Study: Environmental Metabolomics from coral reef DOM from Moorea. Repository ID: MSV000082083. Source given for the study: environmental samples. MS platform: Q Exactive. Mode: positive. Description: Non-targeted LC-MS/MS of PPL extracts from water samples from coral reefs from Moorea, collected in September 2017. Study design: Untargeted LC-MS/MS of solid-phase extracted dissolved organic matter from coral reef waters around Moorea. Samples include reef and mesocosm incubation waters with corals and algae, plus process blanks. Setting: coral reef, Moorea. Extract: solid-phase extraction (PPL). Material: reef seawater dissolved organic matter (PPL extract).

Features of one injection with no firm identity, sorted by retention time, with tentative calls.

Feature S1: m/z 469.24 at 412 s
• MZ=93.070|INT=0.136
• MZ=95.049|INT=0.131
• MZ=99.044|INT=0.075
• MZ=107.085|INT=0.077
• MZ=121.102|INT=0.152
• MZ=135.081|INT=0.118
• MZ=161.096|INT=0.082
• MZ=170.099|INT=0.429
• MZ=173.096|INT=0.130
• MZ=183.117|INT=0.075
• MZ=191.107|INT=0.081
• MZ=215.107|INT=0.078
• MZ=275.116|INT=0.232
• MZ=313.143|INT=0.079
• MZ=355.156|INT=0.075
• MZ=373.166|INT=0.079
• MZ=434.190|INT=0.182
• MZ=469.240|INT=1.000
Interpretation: Fragments with one fitting formula: 121.102 C9H13+, 107.085 C8H11+, 99.044 C5H7O2+, 95.049 C6H7O+, 93.070 C7H9+. No formula scored well. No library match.

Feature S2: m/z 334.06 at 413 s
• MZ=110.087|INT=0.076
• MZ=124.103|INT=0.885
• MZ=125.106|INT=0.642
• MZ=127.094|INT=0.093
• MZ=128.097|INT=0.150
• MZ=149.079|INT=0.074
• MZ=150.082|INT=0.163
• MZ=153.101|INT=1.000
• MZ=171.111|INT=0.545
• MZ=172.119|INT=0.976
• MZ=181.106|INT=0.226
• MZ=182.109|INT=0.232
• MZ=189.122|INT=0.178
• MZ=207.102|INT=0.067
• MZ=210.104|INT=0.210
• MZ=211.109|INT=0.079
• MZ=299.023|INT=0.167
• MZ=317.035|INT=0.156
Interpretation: No formula scored well. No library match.

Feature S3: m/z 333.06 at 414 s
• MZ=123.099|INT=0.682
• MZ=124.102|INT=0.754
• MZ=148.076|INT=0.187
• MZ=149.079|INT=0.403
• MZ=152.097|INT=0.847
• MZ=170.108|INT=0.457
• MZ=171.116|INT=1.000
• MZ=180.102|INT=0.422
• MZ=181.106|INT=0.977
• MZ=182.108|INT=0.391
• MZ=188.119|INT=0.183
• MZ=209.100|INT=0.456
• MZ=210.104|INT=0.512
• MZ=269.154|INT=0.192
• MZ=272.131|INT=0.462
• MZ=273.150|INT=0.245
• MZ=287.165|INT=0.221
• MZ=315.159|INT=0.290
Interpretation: No formula scored well. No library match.

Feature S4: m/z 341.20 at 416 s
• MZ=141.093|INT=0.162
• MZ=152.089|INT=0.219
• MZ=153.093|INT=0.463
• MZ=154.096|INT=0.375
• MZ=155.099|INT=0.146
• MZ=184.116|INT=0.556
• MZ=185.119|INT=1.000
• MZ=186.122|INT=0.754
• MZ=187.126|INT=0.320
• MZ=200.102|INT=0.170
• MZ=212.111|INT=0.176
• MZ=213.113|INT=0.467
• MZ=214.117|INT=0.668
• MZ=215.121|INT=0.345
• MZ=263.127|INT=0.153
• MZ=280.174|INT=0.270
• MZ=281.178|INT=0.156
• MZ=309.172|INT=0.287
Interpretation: No formula scored well. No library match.

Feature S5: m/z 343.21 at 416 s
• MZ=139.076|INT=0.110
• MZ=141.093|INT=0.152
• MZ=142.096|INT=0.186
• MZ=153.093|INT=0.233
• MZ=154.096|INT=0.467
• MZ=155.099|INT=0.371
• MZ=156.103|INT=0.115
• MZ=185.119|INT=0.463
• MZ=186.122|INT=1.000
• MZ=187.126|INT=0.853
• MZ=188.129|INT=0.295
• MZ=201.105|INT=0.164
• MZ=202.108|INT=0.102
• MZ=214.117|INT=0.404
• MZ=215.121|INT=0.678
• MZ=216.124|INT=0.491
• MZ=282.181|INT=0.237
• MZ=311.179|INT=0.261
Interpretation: No formula scored well. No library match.

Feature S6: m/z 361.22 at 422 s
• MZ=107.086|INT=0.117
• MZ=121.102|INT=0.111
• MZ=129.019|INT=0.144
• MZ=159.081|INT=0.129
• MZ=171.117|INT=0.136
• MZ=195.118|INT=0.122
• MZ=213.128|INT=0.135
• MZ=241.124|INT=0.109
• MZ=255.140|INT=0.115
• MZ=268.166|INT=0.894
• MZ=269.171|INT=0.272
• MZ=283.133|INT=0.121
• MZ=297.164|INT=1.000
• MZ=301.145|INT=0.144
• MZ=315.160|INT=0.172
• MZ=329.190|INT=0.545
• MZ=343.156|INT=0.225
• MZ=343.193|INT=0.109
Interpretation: Fragments with one fitting formula: 171.117 C13H15+, 129.019 C5H5O4+, 121.102 C9H13+, 107.086 C8H11+. No formula scored well. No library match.

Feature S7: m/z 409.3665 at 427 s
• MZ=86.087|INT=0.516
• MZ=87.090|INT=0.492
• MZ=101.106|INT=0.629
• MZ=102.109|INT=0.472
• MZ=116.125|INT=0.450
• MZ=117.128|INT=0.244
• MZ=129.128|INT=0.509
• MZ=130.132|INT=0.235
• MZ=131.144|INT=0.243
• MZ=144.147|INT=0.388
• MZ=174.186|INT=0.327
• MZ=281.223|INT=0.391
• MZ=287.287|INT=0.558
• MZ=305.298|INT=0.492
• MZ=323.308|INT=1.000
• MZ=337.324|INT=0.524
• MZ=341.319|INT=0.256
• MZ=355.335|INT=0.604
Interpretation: Fragments with one fitting formula: 174.186 C10H24NO+. No formula scored well. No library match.

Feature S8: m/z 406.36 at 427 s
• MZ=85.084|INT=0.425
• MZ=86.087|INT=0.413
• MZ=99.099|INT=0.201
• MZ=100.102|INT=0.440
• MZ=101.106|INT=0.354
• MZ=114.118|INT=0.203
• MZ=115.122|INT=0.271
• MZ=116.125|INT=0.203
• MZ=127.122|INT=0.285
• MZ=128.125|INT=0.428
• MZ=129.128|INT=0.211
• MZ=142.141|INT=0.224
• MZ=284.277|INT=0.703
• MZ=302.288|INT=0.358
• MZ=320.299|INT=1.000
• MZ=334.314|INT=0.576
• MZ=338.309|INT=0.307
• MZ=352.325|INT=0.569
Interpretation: No formula scored well. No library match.

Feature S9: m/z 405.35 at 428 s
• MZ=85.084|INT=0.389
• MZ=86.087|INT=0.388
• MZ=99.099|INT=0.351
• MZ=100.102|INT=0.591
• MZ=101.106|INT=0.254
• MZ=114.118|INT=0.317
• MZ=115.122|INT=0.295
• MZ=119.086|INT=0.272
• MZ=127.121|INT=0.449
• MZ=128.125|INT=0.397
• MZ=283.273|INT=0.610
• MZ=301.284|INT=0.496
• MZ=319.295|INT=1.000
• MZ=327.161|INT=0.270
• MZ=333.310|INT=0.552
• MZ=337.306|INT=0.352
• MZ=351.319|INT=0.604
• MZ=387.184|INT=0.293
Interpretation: No formula scored well. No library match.

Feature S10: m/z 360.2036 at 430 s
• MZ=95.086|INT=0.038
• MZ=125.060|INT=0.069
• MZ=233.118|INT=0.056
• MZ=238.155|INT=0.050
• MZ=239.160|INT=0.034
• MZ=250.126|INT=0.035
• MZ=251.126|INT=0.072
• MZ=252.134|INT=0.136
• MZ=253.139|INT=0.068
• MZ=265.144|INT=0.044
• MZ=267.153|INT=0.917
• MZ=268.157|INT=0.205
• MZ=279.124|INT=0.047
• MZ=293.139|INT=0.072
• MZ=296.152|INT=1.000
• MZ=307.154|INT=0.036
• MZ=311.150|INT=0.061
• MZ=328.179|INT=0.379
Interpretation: Fragments with one fitting formula: 125.060 C7H9O2+. No formula scored well. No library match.

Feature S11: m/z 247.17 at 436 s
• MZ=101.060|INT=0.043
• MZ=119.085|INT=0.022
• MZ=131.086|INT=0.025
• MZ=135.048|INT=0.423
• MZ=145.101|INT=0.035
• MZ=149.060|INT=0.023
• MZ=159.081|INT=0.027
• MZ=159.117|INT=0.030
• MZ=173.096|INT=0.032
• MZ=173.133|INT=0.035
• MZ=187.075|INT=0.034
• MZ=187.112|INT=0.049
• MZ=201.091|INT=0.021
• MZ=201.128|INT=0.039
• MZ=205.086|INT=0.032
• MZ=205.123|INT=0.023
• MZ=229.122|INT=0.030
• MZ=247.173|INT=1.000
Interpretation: Fragments with one fitting formula: 173.133 C13H17+, 159.117 C12H15+, 145.101 C11H13+, 131.086 C10H11+, 119.085 C9H11+, 101.060 C5H9O2+. No formula scored well. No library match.

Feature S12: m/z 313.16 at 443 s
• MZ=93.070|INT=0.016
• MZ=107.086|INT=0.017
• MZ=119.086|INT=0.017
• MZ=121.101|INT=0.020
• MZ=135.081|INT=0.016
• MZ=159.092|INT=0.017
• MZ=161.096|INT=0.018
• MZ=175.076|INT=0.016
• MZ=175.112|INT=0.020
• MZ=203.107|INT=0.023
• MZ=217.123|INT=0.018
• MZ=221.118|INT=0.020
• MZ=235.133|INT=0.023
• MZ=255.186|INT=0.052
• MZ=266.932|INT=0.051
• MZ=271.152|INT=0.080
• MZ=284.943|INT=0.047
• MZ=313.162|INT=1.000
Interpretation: Fragments with one fitting formula: 135.081 C9H11O+, 121.101 C9H13+, 119.086 C9H11+, 107.086 C8H11+, 93.070 C7H9+. No formula scored well. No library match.

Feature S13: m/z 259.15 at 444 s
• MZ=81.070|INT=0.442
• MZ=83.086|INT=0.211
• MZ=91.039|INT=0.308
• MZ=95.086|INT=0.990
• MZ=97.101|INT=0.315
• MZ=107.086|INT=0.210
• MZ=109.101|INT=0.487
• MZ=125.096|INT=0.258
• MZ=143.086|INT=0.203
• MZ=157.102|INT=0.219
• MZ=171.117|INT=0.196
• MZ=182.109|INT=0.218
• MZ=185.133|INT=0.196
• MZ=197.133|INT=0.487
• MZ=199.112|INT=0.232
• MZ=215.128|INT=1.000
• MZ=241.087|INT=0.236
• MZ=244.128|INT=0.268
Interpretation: Fragments with one fitting formula: 109.101 C8H13+, 107.086 C8H11+, 97.101 C7H13+, 95.086 C7H11+, 91.039 C3H7O3+, 83.086 C6H11+, 81.070 C6H9+. No formula scored well. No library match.

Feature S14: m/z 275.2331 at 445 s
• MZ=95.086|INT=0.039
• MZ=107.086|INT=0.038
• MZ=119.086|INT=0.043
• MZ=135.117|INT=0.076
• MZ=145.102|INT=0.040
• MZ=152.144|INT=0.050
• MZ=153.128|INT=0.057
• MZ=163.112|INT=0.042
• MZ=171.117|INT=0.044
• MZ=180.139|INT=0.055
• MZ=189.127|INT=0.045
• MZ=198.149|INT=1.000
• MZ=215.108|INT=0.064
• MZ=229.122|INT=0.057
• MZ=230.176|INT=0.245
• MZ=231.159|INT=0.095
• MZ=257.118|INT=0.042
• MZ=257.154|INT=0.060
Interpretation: Fragments with one fitting formula: 153.128 C10H17O+. No formula scored well. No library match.

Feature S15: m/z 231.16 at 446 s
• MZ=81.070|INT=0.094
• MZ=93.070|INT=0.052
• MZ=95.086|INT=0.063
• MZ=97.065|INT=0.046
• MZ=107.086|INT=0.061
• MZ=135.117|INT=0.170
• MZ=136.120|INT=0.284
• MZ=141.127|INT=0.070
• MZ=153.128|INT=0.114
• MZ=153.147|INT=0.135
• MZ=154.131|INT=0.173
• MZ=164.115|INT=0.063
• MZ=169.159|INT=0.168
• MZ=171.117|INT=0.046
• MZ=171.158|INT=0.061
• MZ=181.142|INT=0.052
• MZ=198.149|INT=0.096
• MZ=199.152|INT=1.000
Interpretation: Fragments with one fitting formula: 169.159 C11H21O+, 153.128 C10H17O+, 141.127 C9H17O+, 95.086 C7H11+, 81.070 C6H9+. No formula scored well. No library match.

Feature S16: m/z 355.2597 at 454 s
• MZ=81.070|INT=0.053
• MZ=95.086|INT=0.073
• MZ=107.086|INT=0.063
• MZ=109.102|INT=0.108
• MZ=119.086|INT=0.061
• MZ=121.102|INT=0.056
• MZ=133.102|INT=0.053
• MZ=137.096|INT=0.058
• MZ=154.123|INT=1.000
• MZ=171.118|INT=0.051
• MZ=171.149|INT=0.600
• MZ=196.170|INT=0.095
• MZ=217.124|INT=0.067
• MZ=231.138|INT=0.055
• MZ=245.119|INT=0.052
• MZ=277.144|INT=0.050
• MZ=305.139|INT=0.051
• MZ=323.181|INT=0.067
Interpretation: Fragments with one fitting formula: 171.149 C9H19N2O+, 154.123 C9H16NO+, 137.096 C9H13O+, 133.102 C10H13+, 121.102 C9H13+, 119.086 C9H11+, 109.102 C8H13+, 107.086 C8H11+, 95.086 C7H11+, 81.070 C6H9+. No formula scored well. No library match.

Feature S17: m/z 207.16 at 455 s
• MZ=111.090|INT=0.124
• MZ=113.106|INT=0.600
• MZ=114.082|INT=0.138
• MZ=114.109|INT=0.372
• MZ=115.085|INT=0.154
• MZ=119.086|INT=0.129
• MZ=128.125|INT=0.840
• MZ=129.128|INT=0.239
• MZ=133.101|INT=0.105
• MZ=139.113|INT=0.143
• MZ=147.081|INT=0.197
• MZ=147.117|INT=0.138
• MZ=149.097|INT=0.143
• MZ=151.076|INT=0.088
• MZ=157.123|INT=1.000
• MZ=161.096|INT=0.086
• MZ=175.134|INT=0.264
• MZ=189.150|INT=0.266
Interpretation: Fragments with one fitting formula: 147.117 C11H15+, 133.101 C10H13+. No formula scored well. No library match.

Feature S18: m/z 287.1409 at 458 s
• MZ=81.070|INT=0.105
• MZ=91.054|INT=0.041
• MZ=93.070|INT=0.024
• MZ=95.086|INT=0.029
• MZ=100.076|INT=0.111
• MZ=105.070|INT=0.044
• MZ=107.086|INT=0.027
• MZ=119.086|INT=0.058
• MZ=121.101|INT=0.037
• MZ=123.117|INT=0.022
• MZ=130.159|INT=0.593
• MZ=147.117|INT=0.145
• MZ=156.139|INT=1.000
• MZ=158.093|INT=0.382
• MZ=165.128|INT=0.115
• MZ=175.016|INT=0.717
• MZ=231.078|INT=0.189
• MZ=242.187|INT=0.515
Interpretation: Fragments with one fitting formula: 165.128 C11H17O+, 156.139 C9H18NO+, 147.117 C11H15+, 130.159 C8H20N+, 119.086 C9H11+, 100.076 C5H10NO+, 81.070 C6H9+. No formula scored well. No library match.

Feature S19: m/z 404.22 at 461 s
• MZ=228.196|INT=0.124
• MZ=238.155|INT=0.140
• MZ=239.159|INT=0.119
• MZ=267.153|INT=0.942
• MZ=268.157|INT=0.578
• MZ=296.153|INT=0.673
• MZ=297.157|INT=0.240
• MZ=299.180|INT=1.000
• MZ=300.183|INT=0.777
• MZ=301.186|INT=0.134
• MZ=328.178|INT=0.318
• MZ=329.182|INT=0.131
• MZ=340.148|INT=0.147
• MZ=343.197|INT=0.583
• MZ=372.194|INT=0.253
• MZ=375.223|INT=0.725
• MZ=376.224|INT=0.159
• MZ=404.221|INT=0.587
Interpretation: No formula scored well. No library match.

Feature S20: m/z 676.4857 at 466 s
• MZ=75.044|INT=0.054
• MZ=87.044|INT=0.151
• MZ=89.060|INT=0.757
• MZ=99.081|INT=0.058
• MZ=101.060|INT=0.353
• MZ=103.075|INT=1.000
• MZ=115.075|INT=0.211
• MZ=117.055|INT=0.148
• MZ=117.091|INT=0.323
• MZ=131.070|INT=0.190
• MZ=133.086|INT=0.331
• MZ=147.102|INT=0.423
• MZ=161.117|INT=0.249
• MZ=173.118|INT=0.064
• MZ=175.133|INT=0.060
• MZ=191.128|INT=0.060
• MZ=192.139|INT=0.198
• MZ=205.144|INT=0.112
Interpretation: Fragments with one fitting formula: 173.118 C9H17O3+, 161.117 C8H17O3+, 147.102 C7H15O3+, 133.086 C6H13O3+, 131.070 C6H11O3+, 117.091 C6H13O2+, 117.055 C5H9O3+, 115.075 C6H11O2+, 103.075 C5H11O2+, 101.060 C5H9O2+, 99.081 C6H11O+, 89.060 C4H9O2+, 87.044 C4H7O2+, 75.044 C3H7O2+. No formula scored well. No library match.

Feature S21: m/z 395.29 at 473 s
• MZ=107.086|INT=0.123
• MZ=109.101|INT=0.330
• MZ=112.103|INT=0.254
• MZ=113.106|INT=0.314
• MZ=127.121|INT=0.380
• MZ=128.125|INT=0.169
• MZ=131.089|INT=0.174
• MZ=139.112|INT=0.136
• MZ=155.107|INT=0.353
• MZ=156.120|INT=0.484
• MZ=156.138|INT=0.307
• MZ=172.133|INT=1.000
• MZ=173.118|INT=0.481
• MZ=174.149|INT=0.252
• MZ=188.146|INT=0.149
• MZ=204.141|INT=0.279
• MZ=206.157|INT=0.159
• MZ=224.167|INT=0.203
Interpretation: Fragments with one fitting formula: 174.149 C9H20NO2+, 173.118 C9H17O3+, 172.133 C9H18NO2+, 156.138 C9H18NO+, 155.107 C9H15O2+, 139.112 C9H15O+, 109.101 C8H13+, 107.086 C8H11+. No formula scored well. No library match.

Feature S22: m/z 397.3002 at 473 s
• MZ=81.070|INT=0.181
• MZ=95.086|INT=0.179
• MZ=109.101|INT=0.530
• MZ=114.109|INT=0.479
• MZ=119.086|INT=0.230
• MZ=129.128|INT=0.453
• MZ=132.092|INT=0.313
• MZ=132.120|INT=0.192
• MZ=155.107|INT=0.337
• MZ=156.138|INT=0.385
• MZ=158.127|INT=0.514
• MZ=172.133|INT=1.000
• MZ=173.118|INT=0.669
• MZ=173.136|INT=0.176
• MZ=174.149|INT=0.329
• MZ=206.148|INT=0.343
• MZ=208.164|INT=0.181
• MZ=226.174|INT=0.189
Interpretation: Fragments with one fitting formula: 174.149 C9H20NO2+, 173.118 C9H17O3+, 172.133 C9H18NO2+, 156.138 C9H18NO+, 155.107 C9H15O2+, 119.086 C9H11+, 109.101 C8H13+, 95.086 C7H11+, 81.070 C6H9+. No formula scored well. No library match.

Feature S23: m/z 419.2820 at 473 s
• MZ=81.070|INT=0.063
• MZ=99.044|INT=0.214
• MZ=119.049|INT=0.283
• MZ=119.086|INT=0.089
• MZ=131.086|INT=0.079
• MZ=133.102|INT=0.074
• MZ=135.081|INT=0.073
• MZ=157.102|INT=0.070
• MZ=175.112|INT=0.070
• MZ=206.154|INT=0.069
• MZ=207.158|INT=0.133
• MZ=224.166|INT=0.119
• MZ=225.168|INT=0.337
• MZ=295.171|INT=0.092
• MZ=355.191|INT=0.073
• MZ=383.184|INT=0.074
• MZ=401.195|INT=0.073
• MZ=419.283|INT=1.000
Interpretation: Fragments with one fitting formula: 135.081 C9H11O+, 133.102 C10H13+, 131.086 C10H11+, 119.086 C9H11+, 99.044 C5H7O2+, 81.070 C6H9+. No formula scored well. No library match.

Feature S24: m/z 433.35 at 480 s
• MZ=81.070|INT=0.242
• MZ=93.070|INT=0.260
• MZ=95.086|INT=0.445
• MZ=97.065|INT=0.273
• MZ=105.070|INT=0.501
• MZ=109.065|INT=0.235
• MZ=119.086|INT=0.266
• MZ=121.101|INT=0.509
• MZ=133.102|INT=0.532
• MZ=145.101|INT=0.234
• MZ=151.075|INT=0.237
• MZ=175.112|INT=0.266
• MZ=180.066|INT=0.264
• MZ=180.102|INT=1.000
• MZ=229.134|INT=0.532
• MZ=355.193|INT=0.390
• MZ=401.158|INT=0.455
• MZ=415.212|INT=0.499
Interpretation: Fragments with one fitting formula: 145.101 C11H13+, 133.102 C10H13+, 121.101 C9H13+, 119.086 C9H11+, 109.065 C7H9O+, 105.070 C8H9+, 97.065 C6H9O+, 95.086 C7H11+, 93.070 C7H9+, 81.070 C6H9+. No formula scored well. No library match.

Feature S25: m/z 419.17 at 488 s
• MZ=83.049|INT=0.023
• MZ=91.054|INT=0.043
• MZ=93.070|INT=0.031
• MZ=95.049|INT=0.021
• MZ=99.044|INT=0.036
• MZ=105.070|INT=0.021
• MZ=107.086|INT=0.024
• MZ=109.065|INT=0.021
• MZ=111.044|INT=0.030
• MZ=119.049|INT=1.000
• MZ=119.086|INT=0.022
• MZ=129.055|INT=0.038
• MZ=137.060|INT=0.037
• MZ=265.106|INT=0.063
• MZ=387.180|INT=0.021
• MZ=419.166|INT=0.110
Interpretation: No formula scored well. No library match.
